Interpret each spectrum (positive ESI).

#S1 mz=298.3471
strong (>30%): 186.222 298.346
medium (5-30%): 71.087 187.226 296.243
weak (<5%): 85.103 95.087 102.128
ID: C20H44N+; most likely C20H44N as [M]+. No structure assigned. Class: Organonitrogen compounds. A better scan would help confirm this. Retention 7.3 min.
Structure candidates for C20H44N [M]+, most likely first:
Octyl-decyl-dimethylammonium, CCCCCCCCCC[N+](C)(C)CCCCCCCC (41%)
none of these (59%)
Fragment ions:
298.346 C20H44N+ precursor
186.222 C12H28N+
102.128 C6H16N+

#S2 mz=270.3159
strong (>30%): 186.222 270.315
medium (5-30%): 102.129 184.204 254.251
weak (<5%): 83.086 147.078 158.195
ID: Best ion formula, uncertain: C18H40N+. Class: Organonitrogen compounds. A better scan would help confirm this. Retention 6.6 min.
Fragment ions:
270.315 C18H40N+ precursor
186.222 C12H28N+ loss of C6H12
83.086 C6H11+

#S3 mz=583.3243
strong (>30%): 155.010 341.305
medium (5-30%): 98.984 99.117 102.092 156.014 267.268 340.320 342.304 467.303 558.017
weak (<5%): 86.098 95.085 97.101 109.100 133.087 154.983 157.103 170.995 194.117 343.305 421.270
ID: Probably LPI 18:0, C27H53O12P, as [M+H-H2O]+. Retention 6.5 min.
Fragment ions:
341.305 C21H41O3+
267.268 C18H35O+
155.010 C3H8O5P+
154.983 C2H3O8+
99.117 C7H15+
98.984 H4O4P+
97.101 C7H13+

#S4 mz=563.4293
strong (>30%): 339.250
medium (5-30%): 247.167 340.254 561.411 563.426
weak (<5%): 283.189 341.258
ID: C32H60NaO6+; most likely C32H60O6 as [M+Na]+. No structure assigned. Retention 7.3 min.
Fragment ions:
563.426 C32H60NaO6+ precursor
339.250 C18H36NaO4+
247.167 C14H24NaO2+

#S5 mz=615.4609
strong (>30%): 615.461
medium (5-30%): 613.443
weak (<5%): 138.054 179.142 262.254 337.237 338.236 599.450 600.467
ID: Best ion formula, uncertain: C36H64NaO6+. A better scan would help confirm this. Retention 7.4 min.

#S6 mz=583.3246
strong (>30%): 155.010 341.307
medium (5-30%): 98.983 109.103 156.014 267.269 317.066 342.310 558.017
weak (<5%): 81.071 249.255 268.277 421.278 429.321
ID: Probably LPI 18:0, C27H53O12P, as [M+H-H2O]+. Retention 6.3 min.
Fragment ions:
267.269 C18H35O+
155.010 C3H8O5P+
98.983 H4O4P+

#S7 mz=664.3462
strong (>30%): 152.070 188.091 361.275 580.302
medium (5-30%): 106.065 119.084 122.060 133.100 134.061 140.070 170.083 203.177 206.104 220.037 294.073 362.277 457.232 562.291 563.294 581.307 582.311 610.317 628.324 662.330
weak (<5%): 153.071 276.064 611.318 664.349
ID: C31H55NO12P+; most likely C31H54NO12P as [M+H]+. No structure assigned. Retention 5.6 min.
Structure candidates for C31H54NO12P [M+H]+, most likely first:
CCCCCC=CCC=CCC=CCC=CCCCC(=O)OC(CO)COP(=O)(O)OCCNCC1(O)OCC(O)C(O)C1O (in silico) (13%)
CCCCCC=CCC=CCC=CCC=CCCCC(=O)OCC(O)COP(=O)(O)OCCNCC1(O)OCC(O)C(O)C1O (in silico) (6%)
none of these (81%)
Fragment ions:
664.349 C31H55NO12P+ precursor
628.324 C31H51NO10P+ loss of 2 H2O
580.302 C30H47NO8P+ loss of CH8O4
562.291 C30H45NO7P+
457.232 C22H35NO9+•
361.275 C23H37O3+
294.073 C10H17NO7P+
276.064 C10H15NO6P+
220.037 C7H11NO5P+
188.091 C8H14NO4+
152.070 C8H10NO2+
140.070 C7H10NO2+
133.100 C10H13+
122.060 C7H8NO+
119.084 C9H11+
106.065 C7H8N+

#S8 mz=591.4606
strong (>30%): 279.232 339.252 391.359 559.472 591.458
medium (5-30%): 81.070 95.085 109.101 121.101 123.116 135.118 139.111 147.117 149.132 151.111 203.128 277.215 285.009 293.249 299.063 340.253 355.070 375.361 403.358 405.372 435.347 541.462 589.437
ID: Small ions: 149.132 C11H17+, 147.117 C11H15+, 123.116 C9H15+, 121.101 C9H13+, 109.101 C8H13+, 95.085 C7H11+, 81.070 C6H9+. Retention 7.7 min.

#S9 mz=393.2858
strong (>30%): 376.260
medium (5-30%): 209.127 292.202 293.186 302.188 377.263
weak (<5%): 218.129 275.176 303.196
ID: Tentatively CC(C)(C)C(=O)Nc1cc(NC(=O)C(C)(C)C)cc(NC(=O)C(C)(C)C)c1 (C21H33N3O3, [M+NH4]+). Class: Benzene and substituted derivatives. Retention 5.5 min.
Structure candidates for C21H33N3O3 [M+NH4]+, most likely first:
CC(C)(C)C(=O)Nc1cc(NC(=O)C(C)(C)C)cc(NC(=O)C(C)(C)C)c1 (67%)
N-[3,5-bis(2-methylbutanoylamino)phenyl]-2-methylbutanamide, CCC(C)C(=O)Nc1cc(NC(=O)C(C)CC)cc(NC(=O)C(C)CC)c1 (5%)
none of these (28%)
Fragment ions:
376.260 C21H34N3O3+ loss of NH3
302.188 C19H26O3+•
293.186 C16H25N2O3+
292.202 C16H26N3O2+
275.176 C16H23N2O2+

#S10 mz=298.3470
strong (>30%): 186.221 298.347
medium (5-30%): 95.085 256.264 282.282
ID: C20H44N+; most likely C20H44N as [M]+. No structure assigned. Class: Organonitrogen compounds. A better scan would help confirm this. Retention 7.3 min.
Structure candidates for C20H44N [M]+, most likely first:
Octyl-decyl-dimethylammonium, CCCCCCCCCC[N+](C)(C)CCCCCCCC (41%)
none of these (59%)
Fragment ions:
298.347 C20H44N+ precursor
186.221 C12H28N+

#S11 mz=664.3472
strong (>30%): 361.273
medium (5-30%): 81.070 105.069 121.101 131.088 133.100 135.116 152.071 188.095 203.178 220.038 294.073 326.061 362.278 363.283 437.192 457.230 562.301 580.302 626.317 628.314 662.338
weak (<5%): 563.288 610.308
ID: C31H55NO12P+; most likely C31H54NO12P as [M+H]+. No structure assigned. Retention 5.5 min.
Structure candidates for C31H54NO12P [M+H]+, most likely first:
CCCCCC=CCC=CCC=CCC=CCCCC(=O)OC(CO)COP(=O)(O)OCCNCC1(O)OCC(O)C(O)C1O (in silico) (13%)
CCCCCC=CCC=CCC=CCC=CCCCC(=O)OCC(O)COP(=O)(O)OCCNCC1(O)OCC(O)C(O)C1O (in silico) (6%)
none of these (81%)
Fragment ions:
580.302 C30H47NO8P+ loss of CH8O4
562.301 C30H44NO9+
457.230 C22H35NO9+•
437.192 C19H34O9P+
361.273 C23H37O3+
294.073 C10H17NO7P+
220.038 C7H11NO5P+
152.071 C8H10NO2+
135.116 C10H15+
133.100 C10H13+
121.101 C9H13+
81.070 C6H9+

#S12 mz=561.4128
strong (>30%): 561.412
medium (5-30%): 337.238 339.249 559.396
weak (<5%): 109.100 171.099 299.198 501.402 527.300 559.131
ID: Candidate ion formulas, none certain: C32H58NaO6+ 0.18. Retention 7.1 min.

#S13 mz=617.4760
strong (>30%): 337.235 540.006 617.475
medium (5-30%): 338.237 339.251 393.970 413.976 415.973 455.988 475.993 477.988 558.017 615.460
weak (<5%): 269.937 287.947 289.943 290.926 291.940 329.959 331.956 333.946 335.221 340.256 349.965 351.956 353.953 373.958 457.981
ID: Best ion formula, uncertain: C36H66NaO6+. This ion alone may not settle the call. Retention 7.7 min.

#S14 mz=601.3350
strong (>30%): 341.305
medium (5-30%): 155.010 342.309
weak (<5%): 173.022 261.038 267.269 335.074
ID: Probably LPI 18:0, C27H53O12P, as [M+H]+. Retention 6.5 min.
Fragment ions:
341.305 C21H41O3+
155.010 C3H8O5P+

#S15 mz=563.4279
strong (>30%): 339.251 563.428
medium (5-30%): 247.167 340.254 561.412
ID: Best ion formula, uncertain: C32H60NaO6+. Retention 7.2 min.
Fragment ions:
563.428 C32H60NaO6+ precursor
339.251 C18H36NaO4+
247.167 C14H24NaO2+

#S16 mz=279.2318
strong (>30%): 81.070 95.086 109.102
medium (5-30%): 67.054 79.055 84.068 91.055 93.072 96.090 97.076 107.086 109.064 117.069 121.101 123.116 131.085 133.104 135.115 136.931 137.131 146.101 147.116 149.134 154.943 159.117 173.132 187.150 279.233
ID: The ion is C18H31O2+. Class: Fatty Acyls. A better scan would help confirm this. Retention 5.9 min.
Fragment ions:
279.233 C18H31O2+ precursor
147.116 C11H15+
131.085 C10H11+
123.116 C9H15+
121.101 C9H13+
117.069 C9H9+
109.102 C8H13+
109.064 C7H9O+
107.086 C8H11+
95.086 C7H11+
81.070 C6H9+
67.054 C5H7+

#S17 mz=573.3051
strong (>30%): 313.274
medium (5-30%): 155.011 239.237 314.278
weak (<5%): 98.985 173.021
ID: Probably LPI 16:0, C25H49O12P, as [M+H]+. Retention 5.9 min.
Fragment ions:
313.274 C19H37O3+
239.237 C16H31O+
173.021 C3H10O6P+
155.011 C3H8O5P+

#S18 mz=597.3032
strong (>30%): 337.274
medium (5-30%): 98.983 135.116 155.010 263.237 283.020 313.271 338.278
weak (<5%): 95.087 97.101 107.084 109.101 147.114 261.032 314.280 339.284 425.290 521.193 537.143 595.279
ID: Probably LPI 18:2, C27H49O12P, as [M+H]+. Retention 5.8 min.
Fragment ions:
425.290 C24H41O6+
337.274 C21H37O3+
283.020 C8H12O9P+
263.237 C18H31O+
155.010 C3H8O5P+
135.116 C10H15+
109.101 C8H13+
98.983 H4O4P+

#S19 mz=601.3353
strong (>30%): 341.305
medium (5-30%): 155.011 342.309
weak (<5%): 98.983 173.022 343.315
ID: Probably LPI 18:0, C27H53O12P, as [M+H]+. Retention 6.3 min.
Fragment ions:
341.305 C21H41O3+
173.022 C3H10O6P+
155.011 C3H8O5P+

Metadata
Organism: Homo sapiens
MS platform: maXis
Material: blood plasma
Study: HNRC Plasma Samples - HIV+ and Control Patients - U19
